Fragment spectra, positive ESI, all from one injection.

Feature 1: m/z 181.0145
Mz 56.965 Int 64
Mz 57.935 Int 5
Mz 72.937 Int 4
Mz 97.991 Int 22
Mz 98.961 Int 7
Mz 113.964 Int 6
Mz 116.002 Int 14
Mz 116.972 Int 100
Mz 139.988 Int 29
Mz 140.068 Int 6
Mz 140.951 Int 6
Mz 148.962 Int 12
Reads as inorganic or metal-containing ion. Estimated probability 0.80. tR 5.6 min.

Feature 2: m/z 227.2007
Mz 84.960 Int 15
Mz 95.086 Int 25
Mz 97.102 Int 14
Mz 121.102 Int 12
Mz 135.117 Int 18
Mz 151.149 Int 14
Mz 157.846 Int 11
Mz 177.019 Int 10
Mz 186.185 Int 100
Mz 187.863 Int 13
Best ion formula, uncertain: C14H27O2+. A better scan would help confirm this. Much of the strong signal is not assigned to this ion. tR 5.6 min.

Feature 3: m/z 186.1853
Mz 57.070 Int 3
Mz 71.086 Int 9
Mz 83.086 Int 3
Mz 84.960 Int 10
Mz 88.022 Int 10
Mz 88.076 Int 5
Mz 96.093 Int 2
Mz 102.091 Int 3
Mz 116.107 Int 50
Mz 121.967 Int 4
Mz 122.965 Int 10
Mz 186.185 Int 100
Likely formula C11H23NO ([M+H]+, ion C11H24NO+). A better scan would help confirm this. Estimated probability 0.91. tR 5.6 min.
Peak formulas, by exact mass: 186.185 precursor; 116.107 C6H14NO+; 102.091 C5H12NO+; 88.076 C4H10NO+; 83.086 C6H11+; 71.086 C5H11+; 57.070 C4H9+
Possible structures for C11H23NO [M+H]+ (probability): CCC(C)CNC(=O)C(C)C(C)C (in silico) 11%; N-[(2S)-2-methylbutyl]hexanamide, CCCCCC(=O)NCC(C)CC 7%; 3-methyl-N-(2-methylbutyl)pentanamide, CCC(C)CNC(=O)CC(C)CC 7%; N-pentylhexanamide, CCCCCNC(=O)CCCCC 6%; other 69%

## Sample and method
Acquired on: Q Exactive
Material: Sigma chemical standard mixture
Method: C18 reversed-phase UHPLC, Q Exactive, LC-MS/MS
Run type: standard
Title: ONR - Primary - Standards
Accession: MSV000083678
